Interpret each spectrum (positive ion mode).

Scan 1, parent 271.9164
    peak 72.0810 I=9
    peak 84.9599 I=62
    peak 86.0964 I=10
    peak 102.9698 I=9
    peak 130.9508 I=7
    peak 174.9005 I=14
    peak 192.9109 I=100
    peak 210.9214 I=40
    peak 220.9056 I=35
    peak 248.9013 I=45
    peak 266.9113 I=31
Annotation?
Reads as inorganic or metal-containing ion. RT 157 s.

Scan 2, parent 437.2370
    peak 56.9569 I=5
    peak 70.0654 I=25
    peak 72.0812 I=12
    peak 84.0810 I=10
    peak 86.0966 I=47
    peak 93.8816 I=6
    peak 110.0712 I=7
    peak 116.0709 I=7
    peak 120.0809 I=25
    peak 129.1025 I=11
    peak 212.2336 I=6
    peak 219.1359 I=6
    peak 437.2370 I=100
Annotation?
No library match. Formula candidates: C19H34N4NaO6+ (score 0.10, explains 83%). Low-mass fragments fit 129.1025 C6H13N2O+, 120.0809 C8H10N+, 116.0709 C5H10NO2+, 110.0712 C5H8N3+, 86.0966 C5H12N+, 84.0810 C5H10N+, 72.0812 C4H10N+, 70.0654 C4H8N+. Possible markers: 120.0809 (phenylalanine immonium), 86.0966 (leucine or isoleucine immonium), 84.0810 (lysine or pipecolate immonium). RT 158 s.

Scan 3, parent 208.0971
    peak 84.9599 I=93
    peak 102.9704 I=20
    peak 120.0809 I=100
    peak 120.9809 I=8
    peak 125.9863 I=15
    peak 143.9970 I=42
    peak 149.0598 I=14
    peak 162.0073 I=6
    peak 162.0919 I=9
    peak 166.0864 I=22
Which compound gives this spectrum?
N-acetylphenylalanine, CC(=O)NC(Cc1ccccc1)C(=O)O; C11H13NO3, [M+H]+. No standard was run. Some main peaks are unassigned, so the spectrum may be mixed. RT 159 s.

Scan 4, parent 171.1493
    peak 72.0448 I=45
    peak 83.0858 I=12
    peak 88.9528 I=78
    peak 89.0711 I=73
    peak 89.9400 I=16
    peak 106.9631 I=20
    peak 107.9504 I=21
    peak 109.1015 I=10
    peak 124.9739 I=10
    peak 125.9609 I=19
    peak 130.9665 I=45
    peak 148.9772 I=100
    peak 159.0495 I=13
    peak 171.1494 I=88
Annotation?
Likely formula C9H18N2O ([M+H]+, ion C9H19N2O+). Some main peaks are unassigned, so the spectrum may be mixed. RT 160 s.

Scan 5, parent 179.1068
    peak 56.9653 I=41
    peak 58.0656 I=31
    peak 76.0218 I=11
    peak 91.0542 I=52 "C7H7+ loss of C4H8O2"
    peak 97.9916 I=16
    peak 105.0696 I=7 "C8H9+ loss of C3H6O2"
    peak 116.0019 I=14
    peak 119.0493 I=89 "C8H7O+ loss of C3H8O"
    peak 119.0856 I=100 "C9H11+ loss of C2H4O2"
    peak 124.8278 I=6
    peak 132.9594 I=8
    peak 133.1012 I=32 "C10H13+ loss of CH2O2"
    peak 155.9747 I=30
    peak 161.0970 I=8 "C11H13O+ loss of H2O"
Which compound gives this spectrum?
Likely formula C11H14O2 ([M+H]+, ion C11H15O2+). RT 162 s.
Possible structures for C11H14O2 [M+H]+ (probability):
  3-(4-ethylphenyl)propanoic Acid, CCc1ccc(CCC(=O)O)cc1 6%
  2-Phenylpropyl Acetate, CC(=O)OCC(C)c1ccccc1 5%
  something else 89%

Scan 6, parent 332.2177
    peak 60.0449 I=6 "C2H6NO+"
    peak 86.0965 I=56 "C5H12N+"
    peak 87.0554 I=8 "C3H7N2O+"
    peak 123.0442 I=5 "C7H7O2+"
    peak 128.1072 I=5 "C7H14NO+"
    peak 132.1022 I=7 "C6H14NO2+"
    peak 149.0598 I=9 "C9H9O2+"
    peak 173.1287 I=100 "C8H17N2O2+"
    peak 174.1316 I=6
    peak 201.1234 I=20 "C9H17N2O3+"
    peak 219.1341 I=9 "C9H19N2O4+"
What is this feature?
Tentatively Ser-Ile-Leu, CCC(C)C(NC(=O)C(N)CO)C(=O)NC(CC(C)C)C(=O)O or a related isomer (C15H29N3O5, [M+H]+). Likely class: Carboxylic acids and derivatives. RT 163 s.
Possible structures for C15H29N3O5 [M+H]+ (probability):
  Ser-Ile-Ile, CCC(C)C(NC(=O)C(NC(=O)C(N)CO)C(C)CC)C(=O)O 16%
  Ser-Ile-Leu, CCC(C)C(NC(=O)C(N)CO)C(=O)NC(CC(C)C)C(=O)O 10%
  Ser-Leu-Leu, CC(C)CC(NC(=O)C(CC(C)C)NC(=O)C(N)CO)C(=O)O 4%
  Ser-Leu-Ile, CCC(C)C(NC(=O)C(CC(C)C)NC(=O)C(N)CO)C(=O)O 4%
  something else 66%

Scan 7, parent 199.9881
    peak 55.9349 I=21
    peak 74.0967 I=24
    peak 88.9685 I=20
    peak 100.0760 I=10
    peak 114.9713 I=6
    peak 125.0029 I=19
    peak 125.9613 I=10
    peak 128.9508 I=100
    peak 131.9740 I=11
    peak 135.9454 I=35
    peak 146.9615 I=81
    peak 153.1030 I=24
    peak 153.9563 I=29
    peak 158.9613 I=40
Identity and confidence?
Reads as inorganic or metal-containing ion. RT 164 s.

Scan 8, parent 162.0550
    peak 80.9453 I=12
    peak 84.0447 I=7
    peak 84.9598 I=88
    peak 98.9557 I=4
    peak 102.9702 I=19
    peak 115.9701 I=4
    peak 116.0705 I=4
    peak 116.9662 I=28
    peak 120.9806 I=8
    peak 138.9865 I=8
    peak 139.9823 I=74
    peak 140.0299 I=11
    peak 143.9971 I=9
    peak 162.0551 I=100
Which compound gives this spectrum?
Likely magnesium adduct ion: MgC3H12N3OS+. RT 165 s.

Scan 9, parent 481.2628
    peak 70.0656 I=64 "C4H8N+"
    peak 72.0813 I=28 "C4H10N+"
    peak 84.0450 I=5 "C4H6NO+"
    peak 84.0809 I=8 "C5H10N+"
    peak 86.0966 I=40 "C5H12N+"
    peak 87.0555 I=13 "C3H7N2O+"
    peak 110.0711 I=8 "C5H8N3+"
    peak 120.0808 I=4 "C8H10N+"
    peak 129.1022 I=8 "C6H13N2O+"
    peak 143.0813 I=18 "C6H11N2O2+"
    peak 147.1128 I=4 "C6H15N2O2+"
    peak 159.1129 I=8 "C7H15N2O2+"
    peak 213.0862 I=7 "C9H13N2O4+"
    peak 481.2630 I=100 "precursor"
Annotation?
Likely formula C21H38N4O7 ([M+Na]+, ion C21H38N4NaO7+). Another ion of the same compound would help confirm this. RT 165 s.

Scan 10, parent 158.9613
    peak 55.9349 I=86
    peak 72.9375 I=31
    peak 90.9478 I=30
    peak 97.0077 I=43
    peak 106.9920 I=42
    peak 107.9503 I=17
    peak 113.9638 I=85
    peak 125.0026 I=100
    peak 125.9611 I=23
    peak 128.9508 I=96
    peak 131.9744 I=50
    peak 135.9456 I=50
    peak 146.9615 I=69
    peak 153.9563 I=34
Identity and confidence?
Reads as inorganic or metal-containing ion. RT 166 s.

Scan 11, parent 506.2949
    peak 70.0654 I=19 "C4H8N+"
    peak 72.0811 I=5 "C4H10N+"
    peak 84.0809 I=6 "C5H10N+"
    peak 86.0966 I=23 "C5H12N+"
    peak 129.1024 I=10 "C6H13N2O+"
    peak 215.1392 I=7 "C10H19N2O3+"
    peak 233.1261 I=2 "C11H18N2NaO2+"
    peak 276.1678 I=3
    peak 304.1636 I=3 "C14H23N3NaO3+"
    peak 322.1733 I=36
    peak 389.2529 I=19 "C19H34N4NaO3+"
    peak 435.2582 I=30 "C20H36N4NaO5+ loss of C3H5NO"
    peak 436.2613 I=3
    peak 506.2951 I=100 "precursor"
What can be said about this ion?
Best ion formula, uncertain: C23H41N5NaO6+. RT 170 s.
Possible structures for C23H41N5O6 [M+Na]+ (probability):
  CC(C)CC(N)C(=O)N1CCCC1C(=O)NC(C)C(=O)NC(CC(C)C)C(=O)NC(C)C(=O)O (in silico) 4%
  CCC(C)C(N)C(=O)N1CCCC1C(=O)NC(C)C(=O)NC(C(=O)NC(C)C(=O)O)C(C)CC (in silico) 3%
  CCC(C)C(NC(=O)C(C)NC(=O)C1CCCN1C(=O)C(N)CC(C)C)C(=O)NC(C)C(=O)O (in silico) 3%
  something else 90%

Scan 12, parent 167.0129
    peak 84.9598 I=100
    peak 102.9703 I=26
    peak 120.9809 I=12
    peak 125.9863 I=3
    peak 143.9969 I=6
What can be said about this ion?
Reads as inorganic or metal-containing ion. RT 171 s.

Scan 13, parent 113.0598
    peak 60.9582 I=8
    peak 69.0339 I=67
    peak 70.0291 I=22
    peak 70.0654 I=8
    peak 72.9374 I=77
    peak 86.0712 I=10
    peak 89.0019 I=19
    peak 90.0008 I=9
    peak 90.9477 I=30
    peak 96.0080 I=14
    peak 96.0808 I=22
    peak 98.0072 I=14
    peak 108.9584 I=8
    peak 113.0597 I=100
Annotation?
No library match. No formula scored well. Low-mass fragments fit 70.0291 C3H4NO+, 69.0339 C4H5O+. RT 172 s.

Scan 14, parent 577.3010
    peak 70.0655 I=35 "C4H8N+"
    peak 72.0811 I=22 "C4H10N+"
    peak 84.0446 I=15 "C4H6NO+"
    peak 84.0808 I=12 "C5H10N+"
    peak 86.0966 I=100 "C5H12N+"
    peak 101.0710 I=14 "C4H9N2O+"
    peak 131.1180 I=12 "C6H15N2O+"
    peak 173.1289 I=17 "C8H17N2O2+"
    peak 187.1078 I=11 "C8H15N2O3+"
    peak 242.1506 I=21 "C11H20N3O3+"
    peak 260.1054 I=25
    peak 261.0907 I=19
    peak 278.1166 I=16 "C10H20N3O4S+"
    peak 282.1808 I=11 "C14H24N3O3+"
What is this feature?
Best ion formula, uncertain: C24H45N6O8S+. RT 173 s.

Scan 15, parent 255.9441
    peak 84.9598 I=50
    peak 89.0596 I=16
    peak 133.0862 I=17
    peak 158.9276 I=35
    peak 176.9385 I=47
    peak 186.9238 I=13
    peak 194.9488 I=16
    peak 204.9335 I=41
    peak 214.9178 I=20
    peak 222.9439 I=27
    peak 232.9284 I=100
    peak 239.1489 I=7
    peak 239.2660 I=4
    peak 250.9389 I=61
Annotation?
Reads as inorganic or metal-containing ion. RT 176 s.

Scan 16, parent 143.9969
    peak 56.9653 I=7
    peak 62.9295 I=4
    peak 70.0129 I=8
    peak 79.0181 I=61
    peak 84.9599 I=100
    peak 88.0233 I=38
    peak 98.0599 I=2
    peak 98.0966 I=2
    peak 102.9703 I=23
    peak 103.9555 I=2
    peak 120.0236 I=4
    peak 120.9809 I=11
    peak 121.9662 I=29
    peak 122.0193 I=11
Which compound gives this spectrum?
Reads as inorganic or metal-containing ion. This scan alone may not settle the call. RT 176 s.

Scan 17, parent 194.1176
    peak 58.0656 I=15 "C3H8N+"
    peak 89.0601 I=2
    peak 107.0491 I=3 "C7H7O+ loss of C4H9NO"
    peak 135.0441 I=54 "C8H7O2+ loss of C3H9N"
    peak 136.0476 I=2
    peak 194.1177 I=100 "precursor"
What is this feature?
Tentatively (4-carboxyphenyl)methyl-trimethylazanium, C[N+](C)(C)Cc1ccc(C(=O)O)cc1 (C11H16NO2, [M]+). RT 177 s.
Possible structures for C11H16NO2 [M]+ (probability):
  (4-carboxyphenyl)methyl-trimethylazanium, C[N+](C)(C)Cc1ccc(C(=O)O)cc1 58%
  (3-carboxyphenyl)methyl-trimethylazanium, C[N+](C)(C)Cc1cccc(C(=O)O)c1 6%
  something else 36%

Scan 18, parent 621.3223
    peak 70.0654 I=22 "C4H8N+"
    peak 72.0810 I=5 "C4H10N+"
    peak 86.0965 I=13 "C5H12N+"
    peak 209.0903 I=6 "C8H14N2NaO3+"
    peak 276.1680 I=14 "C13H23N3NaO2+"
    peak 322.1738 I=49 "C14H25N3NaO4+"
    peak 389.2511 I=20
    peak 393.2109 I=15
    peak 435.2562 I=33
    peak 437.1991 I=11 "C15H29N6O9+"
    peak 504.2749 I=5
    peak 506.2942 I=51 "C23H41N5NaO6+"
    peak 550.2863 I=13
    peak 621.3222 I=100 "precursor"
Best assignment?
Likely formula C27H46N6O9 ([M+Na]+, ion C27H46N6NaO9+). Likely class: Polypeptides. RT 179 s.

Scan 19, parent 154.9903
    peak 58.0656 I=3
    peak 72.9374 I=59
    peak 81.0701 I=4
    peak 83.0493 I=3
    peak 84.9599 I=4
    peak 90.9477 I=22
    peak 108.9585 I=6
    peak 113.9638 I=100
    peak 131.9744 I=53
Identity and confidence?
Reads as inorganic or metal-containing ion. RT 182 s.

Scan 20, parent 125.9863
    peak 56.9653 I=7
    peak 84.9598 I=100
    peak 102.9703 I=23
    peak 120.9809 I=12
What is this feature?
Likely calcium adduct ion: CaC3H4NO2+. RT 182 s.

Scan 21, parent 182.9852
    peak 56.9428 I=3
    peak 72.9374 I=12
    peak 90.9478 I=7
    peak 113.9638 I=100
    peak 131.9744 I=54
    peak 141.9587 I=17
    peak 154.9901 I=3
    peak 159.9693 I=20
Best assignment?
Reads as inorganic or metal-containing ion. RT 185 s.

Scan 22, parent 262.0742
    peak 84.0447 I=2
    peak 90.9767 I=4
    peak 113.0597 I=38 "C6H9O2+"
    peak 130.0320 I=4
    peak 156.0474 I=3
    peak 170.0813 I=100 "C8H12NO3+ loss of C2H4O2S"
    peak 171.0850 I=4
    peak 174.0583 I=14 "C7H12NO2S+ loss of C3H4O3"
    peak 175.0300 I=4
    peak 184.0423 I=2
    peak 202.0533 I=27 "C8H12NO3S+ loss of C2H4O2"
    peak 216.0692 I=37 "C9H14NO3S+ loss of CH2O2"
    peak 218.0487 I=3
    peak 262.0744 I=14 "precursor"
Annotation?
Ion formula C10H16NO5S+; adduct and structure open. Likely class: Carboxylic acids and derivatives. This scan alone may not settle the call. RT 186 s.

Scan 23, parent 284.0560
    peak 69.0700 I=1
    peak 72.1065 I=1
    peak 89.0597 I=1 "C4H9O2+"
    peak 114.0915 I=1
    peak 120.0424 I=1 "C5H7NNaO+"
    peak 142.0863 I=2 "C7H12NO2+"
    peak 152.0679 I=3 "C6H11NNaO2+"
    peak 180.2087 I=1
    peak 190.0303 I=1 "C8H9NNaOS+ loss of C2H6O4"
    peak 222.0562 I=4 "C9H13NNaO2S+ loss of CH2O3"
    peak 235.1202 I=1
    peak 240.0668 I=20 "C9H15NNaO3S+ loss of CO2"
    peak 243.8962 I=1
    peak 284.0562 I=100 "precursor"
What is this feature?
Likely formula C10H15NO5S ([M+Na]+, ion C10H15NNaO5S+). RT 186 s.

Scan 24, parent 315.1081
    peak 86.0968 I=4
    peak 88.9193 I=3
    peak 105.0332 I=4 "C7H5O+"
    peak 124.0761 I=3 "C7H10NO+"
    peak 149.0596 I=32 "C9H9O2+"
    peak 159.0917 I=28 "C10H11N2+"
    peak 184.0874 I=23 "C11H10N3+"
    peak 200.0272 I=3
    peak 214.0986 I=5
    peak 232.9290 I=5
    peak 258.0873 I=37 "C13H12N3O3+ loss of C2H3NO"
    peak 272.0688 I=3
    peak 283.0819 I=35 "C14H11N4O3+ loss of CH4O"
    peak 315.1085 I=100 "precursor"
Identity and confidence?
Likely formula C15H14N4O4 ([M+H]+, ion C15H15N4O4+). This scan alone may not settle the call. RT 186 s.

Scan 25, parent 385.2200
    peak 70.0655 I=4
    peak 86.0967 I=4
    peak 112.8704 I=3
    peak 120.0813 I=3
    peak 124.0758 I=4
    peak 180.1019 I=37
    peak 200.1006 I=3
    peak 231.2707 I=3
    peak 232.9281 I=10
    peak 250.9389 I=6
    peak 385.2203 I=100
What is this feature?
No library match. No formula scored well. Low-mass fragments fit 124.0758 C7H10NO+, 120.0813 C8H10N+, 86.0967 C5H12N+, 70.0655 C4H8N+. RT 188 s.

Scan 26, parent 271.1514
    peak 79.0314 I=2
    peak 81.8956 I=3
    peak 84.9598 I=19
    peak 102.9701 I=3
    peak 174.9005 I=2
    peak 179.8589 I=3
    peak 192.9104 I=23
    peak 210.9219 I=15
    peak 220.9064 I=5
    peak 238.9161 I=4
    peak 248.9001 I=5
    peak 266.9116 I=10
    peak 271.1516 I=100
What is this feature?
Reads as inorganic or metal-containing ion. RT 189 s.

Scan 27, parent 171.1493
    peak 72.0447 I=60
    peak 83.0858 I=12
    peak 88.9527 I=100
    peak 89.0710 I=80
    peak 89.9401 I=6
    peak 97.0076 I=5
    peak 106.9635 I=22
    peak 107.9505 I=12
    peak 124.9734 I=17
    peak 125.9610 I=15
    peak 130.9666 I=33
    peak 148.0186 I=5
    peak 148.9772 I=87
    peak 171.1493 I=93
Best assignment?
Likely formula C9H18N2O ([M+H]+, ion C9H19N2O+). Some main peaks are unassigned, so the spectrum may be mixed. RT 191 s.

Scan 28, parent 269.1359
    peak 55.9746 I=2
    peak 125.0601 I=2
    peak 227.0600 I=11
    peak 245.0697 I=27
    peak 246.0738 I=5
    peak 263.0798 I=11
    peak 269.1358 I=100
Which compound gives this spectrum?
Best ion formula, uncertain: C12H22NaO5+. Another ion of the same compound would help confirm this. RT 192 s.

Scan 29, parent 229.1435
    peak 51.9238 I=6
    peak 67.0546 I=54 "C5H7+"
    peak 70.0652 I=8
    peak 109.1013 I=100 "C8H13+"
    peak 114.0549 I=17
    peak 126.0546 I=11
    peak 137.0962 I=9 "C9H13O+ loss of C3H8O3"
    peak 173.1177 I=8 "C9H17O3+ loss of C3H4O"
    peak 181.0967 I=12
    peak 182.1174 I=85
    peak 183.1202 I=10
    peak 229.1431 I=58 "precursor"
Which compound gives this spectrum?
Best ion formula, uncertain: C12H21O4+. RT 194 s.
Possible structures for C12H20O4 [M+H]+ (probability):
  COC(=O)C1CCC(C)(C(=O)OC)C1(C)C 14%
  something else 86%
